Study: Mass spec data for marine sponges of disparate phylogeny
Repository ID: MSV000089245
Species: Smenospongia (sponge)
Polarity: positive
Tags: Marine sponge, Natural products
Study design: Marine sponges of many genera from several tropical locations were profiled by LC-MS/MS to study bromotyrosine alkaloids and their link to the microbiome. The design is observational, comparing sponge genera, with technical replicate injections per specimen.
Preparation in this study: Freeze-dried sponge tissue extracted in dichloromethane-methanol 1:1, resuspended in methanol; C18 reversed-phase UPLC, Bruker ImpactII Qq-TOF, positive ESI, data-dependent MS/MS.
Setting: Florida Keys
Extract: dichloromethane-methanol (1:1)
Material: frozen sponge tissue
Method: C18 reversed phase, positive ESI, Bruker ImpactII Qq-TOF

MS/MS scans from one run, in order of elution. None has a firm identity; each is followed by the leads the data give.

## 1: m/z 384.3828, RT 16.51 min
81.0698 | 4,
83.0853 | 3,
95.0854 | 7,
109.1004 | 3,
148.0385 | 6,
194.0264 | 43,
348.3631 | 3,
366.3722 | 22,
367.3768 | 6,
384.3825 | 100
Likely formula C24H49NO2 ([M+H]+, ion C24H50NO2+).

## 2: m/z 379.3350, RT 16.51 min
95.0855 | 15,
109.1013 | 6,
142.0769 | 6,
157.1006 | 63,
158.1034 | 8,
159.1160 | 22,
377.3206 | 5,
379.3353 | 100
Tentative composition C28H43+.
Peaks: 95.0855 C7H11+ | 109.1013 C8H13+ | 157.1006 C12H13+ | 159.1160 C12H15+ | 379.3353 precursor
Possible structures (probability): Cc1c2c(cc3c1CCC1(C)C3CCC1C(C)CCC(C)C(C)C)CC(O)CC2 as [M+H-H2O]+: 0.07 | Cc1c2c(cc3c1CCC1(C)C3CCC1C(C)CCC(C)C(C)C)CCC=C2 as [M+H]+: 0.06 | not listed: 0.87

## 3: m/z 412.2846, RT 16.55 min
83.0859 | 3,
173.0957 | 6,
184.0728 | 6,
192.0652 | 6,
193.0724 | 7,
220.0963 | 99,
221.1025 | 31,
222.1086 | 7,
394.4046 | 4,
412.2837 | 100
Tentative composition C26H38NO3+.
Peaks: 173.0957 C12H13O+ | 192.0652 C10H10NO3+ | 220.0963 C12H14NO3+ | 412.2837 precursor
Possible structures for C26H37NO3 [M+H]+ (probability): CCCN1Cc2c(cc(O)c3c2OC2(C3)C(C)CCC3C(C)(C)CCCC32C)C1=O (in silico): 0.11 | not listed: 0.89

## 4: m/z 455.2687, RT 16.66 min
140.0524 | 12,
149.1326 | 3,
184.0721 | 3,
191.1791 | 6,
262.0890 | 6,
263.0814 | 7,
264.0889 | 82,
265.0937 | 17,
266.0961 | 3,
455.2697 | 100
Formula candidates: C22H39N4O4S+ 0.09.

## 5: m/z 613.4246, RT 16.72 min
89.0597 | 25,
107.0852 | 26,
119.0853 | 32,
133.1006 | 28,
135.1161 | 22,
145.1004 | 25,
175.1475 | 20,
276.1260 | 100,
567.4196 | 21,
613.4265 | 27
Formula candidates: C34H62O7P+ 0.14; C36H57N2O6+ 0.11. Neutral losses: CH2O2 to 567.4196. Small ions: 133.1006 C10H13+, 119.0853 C9H11+, 107.0852 C8H11+, 89.0597 C4H9O2+. Commonly read as 89.0597 (polyethylene glycol unit), though other structures fit.

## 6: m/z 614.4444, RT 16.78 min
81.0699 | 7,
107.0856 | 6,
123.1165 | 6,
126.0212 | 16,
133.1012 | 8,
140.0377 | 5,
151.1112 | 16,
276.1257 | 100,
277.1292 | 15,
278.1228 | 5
Small ions: 133.1012 C10H13+, 123.1165 C9H15+, 107.0856 C8H11+, 81.0699 C6H9+.

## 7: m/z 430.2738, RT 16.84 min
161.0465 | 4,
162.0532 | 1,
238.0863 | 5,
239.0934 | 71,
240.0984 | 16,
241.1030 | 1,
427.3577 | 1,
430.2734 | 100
Likely formula C29H35NO2 ([M+H]+, ion C29H36NO2+).
Peaks: 238.0863 C15H12NO2+ | 239.0934 C15H13NO2+• | 430.2734 precursor
Possible structures for C29H35NO2 [M+H]+ (probability): CC1=CCCC2C1(C)CCC(C)C2(C)Cc1cc(O)cc2nc(Cc3ccccc3)oc12 (in silico): 0.14 | not listed: 0.86

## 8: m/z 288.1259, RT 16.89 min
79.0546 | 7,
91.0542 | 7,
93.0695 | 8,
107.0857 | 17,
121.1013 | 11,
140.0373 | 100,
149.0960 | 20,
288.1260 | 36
Tentative composition C13H22NO4S+.
Peaks: 79.0546 C6H7+ | 91.0542 C7H7+ | 93.0695 C7H9+ | 107.0857 C8H11+ | 121.1013 C9H13+ | 140.0373 C3H10NO3S+ | 149.0960 C10H13O+ | 288.1260 precursor

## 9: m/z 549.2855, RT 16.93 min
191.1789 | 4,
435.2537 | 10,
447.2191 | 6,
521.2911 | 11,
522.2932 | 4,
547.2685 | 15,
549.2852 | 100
Tentative composition C34H37N4O3+. A better scan would help confirm this.
Peaks: 435.2537 C29H31N4+ | 447.2191 C29H27N4O+ | 521.2911 C33H37N4O2+ loss of CO | 549.2852 precursor

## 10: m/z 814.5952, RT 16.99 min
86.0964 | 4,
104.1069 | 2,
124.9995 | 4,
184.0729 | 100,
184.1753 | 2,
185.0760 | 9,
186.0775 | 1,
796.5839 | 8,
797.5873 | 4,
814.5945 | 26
Tentative composition C45H85NO9P+. This ion alone may not settle the call.
Peaks: 184.0729 C5H15NO4P+ | 796.5839 C45H83NO8P+ loss of H2O | 814.5945 precursor

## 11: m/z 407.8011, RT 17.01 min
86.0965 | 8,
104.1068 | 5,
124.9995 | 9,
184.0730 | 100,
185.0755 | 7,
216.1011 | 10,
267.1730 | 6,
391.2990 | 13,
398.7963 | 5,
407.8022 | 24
Small ions: 104.1068 C5H14NO+, 86.0965 C5H12N+.

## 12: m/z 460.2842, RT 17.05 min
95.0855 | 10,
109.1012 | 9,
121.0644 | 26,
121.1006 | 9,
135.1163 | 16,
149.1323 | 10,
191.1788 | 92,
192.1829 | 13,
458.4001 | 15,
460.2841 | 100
Formula candidates: C30H38NO3+ 0.57. The first would be C30H37NO3 as [M+H]+. Assuming C30H38NO3+: peaks explained: 149.1323 C11H17+, 135.1163 C10H15+, 121.1006 C9H13+, 121.0644 C8H9O+, 109.1012 C8H13+, 95.0855 C7H11+.

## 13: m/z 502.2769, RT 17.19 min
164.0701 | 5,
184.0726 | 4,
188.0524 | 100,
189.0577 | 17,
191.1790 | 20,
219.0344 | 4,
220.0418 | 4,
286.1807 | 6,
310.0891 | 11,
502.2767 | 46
Formula candidates: C26H41NNaO7+ 0.09.

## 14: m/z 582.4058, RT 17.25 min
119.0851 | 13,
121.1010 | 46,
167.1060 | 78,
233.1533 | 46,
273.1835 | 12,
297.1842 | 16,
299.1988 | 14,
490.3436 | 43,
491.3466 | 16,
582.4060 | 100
Small ions: 121.1010 C9H13+, 119.0851 C9H11+.

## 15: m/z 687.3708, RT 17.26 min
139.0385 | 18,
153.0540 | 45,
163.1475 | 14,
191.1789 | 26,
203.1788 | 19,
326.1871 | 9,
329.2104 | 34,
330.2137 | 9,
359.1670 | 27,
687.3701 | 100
Small ions: 163.1475 C12H19+.

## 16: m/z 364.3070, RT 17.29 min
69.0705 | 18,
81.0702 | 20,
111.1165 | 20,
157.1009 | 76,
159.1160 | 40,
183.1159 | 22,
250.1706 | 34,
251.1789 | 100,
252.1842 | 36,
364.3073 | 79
Tentative composition C27H39+. The selected precursor is its M+1 isotope peak.

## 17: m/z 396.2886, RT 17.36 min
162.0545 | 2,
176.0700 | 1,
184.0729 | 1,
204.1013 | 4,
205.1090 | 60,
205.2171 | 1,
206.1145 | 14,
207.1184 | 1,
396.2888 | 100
Formula candidates: C19H43NO5P+ 0.23.

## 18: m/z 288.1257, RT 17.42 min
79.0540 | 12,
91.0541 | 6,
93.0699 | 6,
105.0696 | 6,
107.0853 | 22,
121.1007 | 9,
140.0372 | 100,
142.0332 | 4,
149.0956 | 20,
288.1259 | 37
Tentative composition C13H22NO4S+.
Peaks: 79.0540 C6H7+ | 91.0541 C7H7+ | 93.0699 C7H9+ | 105.0696 C8H9+ | 107.0853 C8H11+ | 121.1007 C9H13+ | 140.0372 C3H10NO3S+ | 149.0956 C10H13O+ | 288.1259 precursor

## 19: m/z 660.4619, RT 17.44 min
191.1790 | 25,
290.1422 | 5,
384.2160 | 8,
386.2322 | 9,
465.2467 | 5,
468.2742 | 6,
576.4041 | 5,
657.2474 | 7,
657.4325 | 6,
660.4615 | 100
Tentative composition C42H62NO5+.
Peaks: 384.2160 C23H30NO4+ | 386.2322 C23H32NO4+ | 468.2742 C28H38NO5+ | 576.4041 C37H54NO4+ loss of C5H8O | 660.4615 precursor

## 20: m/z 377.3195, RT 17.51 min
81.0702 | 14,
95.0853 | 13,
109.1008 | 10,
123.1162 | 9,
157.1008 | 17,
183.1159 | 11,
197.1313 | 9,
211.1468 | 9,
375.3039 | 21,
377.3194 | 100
Tentative composition C28H41+.
Peaks: 81.0702 C6H9+ | 95.0853 C7H11+ | 109.1008 C8H13+ | 123.1162 C9H15+ | 157.1008 C12H13+ | 183.1159 C14H15+ | 197.1313 C15H17+ | 211.1468 C16H19+ | 377.3194 precursor

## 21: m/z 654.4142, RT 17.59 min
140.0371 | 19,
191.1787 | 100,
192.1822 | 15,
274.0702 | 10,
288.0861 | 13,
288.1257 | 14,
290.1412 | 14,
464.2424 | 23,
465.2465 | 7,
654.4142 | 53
No annotation.

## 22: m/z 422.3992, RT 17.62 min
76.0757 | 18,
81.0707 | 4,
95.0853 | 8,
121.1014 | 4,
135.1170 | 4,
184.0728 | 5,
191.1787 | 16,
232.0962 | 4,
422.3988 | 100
Tentative composition C27H52NO2+. A better scan would help confirm this.
Peaks: 76.0757 C3H10NO+ | 81.0707 C6H9+ | 95.0853 C7H11+ | 121.1014 C9H13+ | 135.1170 C10H15+ | 422.3988 precursor

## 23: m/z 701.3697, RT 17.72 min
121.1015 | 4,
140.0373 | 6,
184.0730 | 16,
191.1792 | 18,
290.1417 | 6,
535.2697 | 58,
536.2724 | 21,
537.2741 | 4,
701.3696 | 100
Formula candidates: C30H57N2O16+ 0.08. Small ions: 121.1015 C9H13+.

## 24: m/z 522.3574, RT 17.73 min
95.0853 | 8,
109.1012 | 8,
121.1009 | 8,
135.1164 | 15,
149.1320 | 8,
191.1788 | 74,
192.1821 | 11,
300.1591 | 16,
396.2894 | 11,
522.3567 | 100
Formula candidates: C26H53NO7P+ 0.14. Small ions: 149.1320 C11H17+, 135.1164 C10H15+, 121.1009 C9H13+, 109.1012 C8H13+, 95.0853 C7H11+.

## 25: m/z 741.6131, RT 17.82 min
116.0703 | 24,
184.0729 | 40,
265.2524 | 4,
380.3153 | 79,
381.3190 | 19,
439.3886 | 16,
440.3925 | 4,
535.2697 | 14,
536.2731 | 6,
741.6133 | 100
Small ions: 116.0703 C5H10NO2+.

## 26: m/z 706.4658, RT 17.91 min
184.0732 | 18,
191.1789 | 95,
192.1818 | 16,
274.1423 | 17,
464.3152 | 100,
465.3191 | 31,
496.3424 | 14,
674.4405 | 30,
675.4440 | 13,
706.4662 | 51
Formula candidates: C43H64NO7+ 0.12. Neutral losses: CH4O to 674.4405.

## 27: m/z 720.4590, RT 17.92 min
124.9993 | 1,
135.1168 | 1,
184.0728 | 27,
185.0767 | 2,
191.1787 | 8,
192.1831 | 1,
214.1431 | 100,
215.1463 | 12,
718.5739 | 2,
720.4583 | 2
Probably PC 32:7, C40H66NO8P, as [M+H]+.
Peaks: 184.0728 C5H15NO4P+ | 214.1431 C11H20NO3+ | 720.4583 precursor

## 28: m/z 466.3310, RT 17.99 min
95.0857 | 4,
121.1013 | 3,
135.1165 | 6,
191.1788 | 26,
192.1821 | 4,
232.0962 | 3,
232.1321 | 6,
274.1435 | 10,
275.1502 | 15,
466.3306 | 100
Formula candidates: C30H44NO3+ 0.62. The first would be C30H43NO3 as [M+H]+. Assuming C30H44NO3+: assigned ions: 274.1435 C16H20NO3+, 232.1321 C14H18NO2+, 232.0962 C13H14NO3+, 135.1165 C10H15+, 121.1013 C9H13+, 95.0857 C7H11+.

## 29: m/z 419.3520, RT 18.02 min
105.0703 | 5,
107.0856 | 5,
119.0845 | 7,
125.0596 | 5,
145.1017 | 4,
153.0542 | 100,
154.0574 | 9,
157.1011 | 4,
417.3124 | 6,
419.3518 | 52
Likely formula C27H46O3 ([M+H]+, ion C27H47O3+).
Peaks: 105.0703 C8H9+ | 107.0856 C8H11+ | 119.0845 C9H11+ | 125.0596 C7H9O2+ | 145.1017 C11H13+ | 153.0542 C8H9O3+ | 157.1011 C12H13+ | 419.3518 precursor
Possible structures for C27H46O3 [M+H]+ (probability): CCCCCCCCCCCCCCCCCCCCC1=CC(=O)C=C(OC)C1=O (in silico): 0.08 | COc1c(O)cc(O)cc1CCC(C)CCCC(C)CCCC(C)CCC=C(C)C: 0.04 | not listed: 0.88

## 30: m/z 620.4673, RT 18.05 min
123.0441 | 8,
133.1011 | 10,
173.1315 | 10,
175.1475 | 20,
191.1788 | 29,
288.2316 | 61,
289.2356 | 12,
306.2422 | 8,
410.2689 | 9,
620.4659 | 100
Tentative composition C40H62NO4+.
Peaks: 123.0441 C7H7O2+ | 133.1011 C10H13+ | 173.1315 C13H17+ | 175.1475 C13H19+ | 288.2316 C19H30NO+ | 306.2422 C19H32NO2+ | 410.2689 C26H36NO3+ | 620.4659 precursor
Possible structures for C40H61NO4 [M+H]+ (probability): CC1=CCCC2C1(C)CCC(C)C2(C)CCC(=CN1C(=O)CC(=CCC2(C)C(C)CCC3(C)C(C)CCCC23)C1=O)CC(=O)O (in silico): 0.11 | not listed: 0.89

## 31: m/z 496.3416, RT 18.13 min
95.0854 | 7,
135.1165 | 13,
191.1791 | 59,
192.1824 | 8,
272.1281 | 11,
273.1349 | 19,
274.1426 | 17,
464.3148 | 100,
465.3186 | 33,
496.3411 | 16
Likely formula C31H45NO4 ([M+H]+, ion C31H46NO4+).
Peaks: 95.0854 C7H11+ | 135.1165 C10H15+ | 272.1281 C16H18NO3+ | 273.1349 C16H19NO3+• | 274.1426 C16H20NO3+ | 464.3148 C30H42NO3+ loss of CH4O | 496.3411 precursor

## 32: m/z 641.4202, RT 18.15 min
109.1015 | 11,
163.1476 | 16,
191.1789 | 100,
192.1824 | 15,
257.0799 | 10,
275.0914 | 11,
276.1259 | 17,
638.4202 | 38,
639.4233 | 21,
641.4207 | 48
Small ions: 163.1476 C12H19+, 109.1015 C8H13+.

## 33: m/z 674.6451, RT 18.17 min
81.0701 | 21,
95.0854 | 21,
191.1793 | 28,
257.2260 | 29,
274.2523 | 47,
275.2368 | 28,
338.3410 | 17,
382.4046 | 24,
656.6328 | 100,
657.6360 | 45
Probably Cer 44:3;O2, C44H83NO3, as [M+H]+.
Peaks: 81.0701 C6H9+ | 95.0854 C7H11+ | 257.2260 C19H29+ | 274.2523 C19H32N+ | 275.2368 C19H31O+ | 338.3410 C22H44NO+ | 382.4046 C25H52NO+ | 656.6328 C44H82NO2+ loss of H2O

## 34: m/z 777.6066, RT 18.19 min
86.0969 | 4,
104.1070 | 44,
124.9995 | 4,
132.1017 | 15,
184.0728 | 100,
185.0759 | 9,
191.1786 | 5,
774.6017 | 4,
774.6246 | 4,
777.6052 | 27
Tentative composition C42H86N2O8P+. This ion alone may not settle the call.
Peaks: 86.0969 C5H12N+ | 104.1070 C5H14NO+ | 132.1017 C6H14NO2+ | 184.0728 C5H15NO4P+
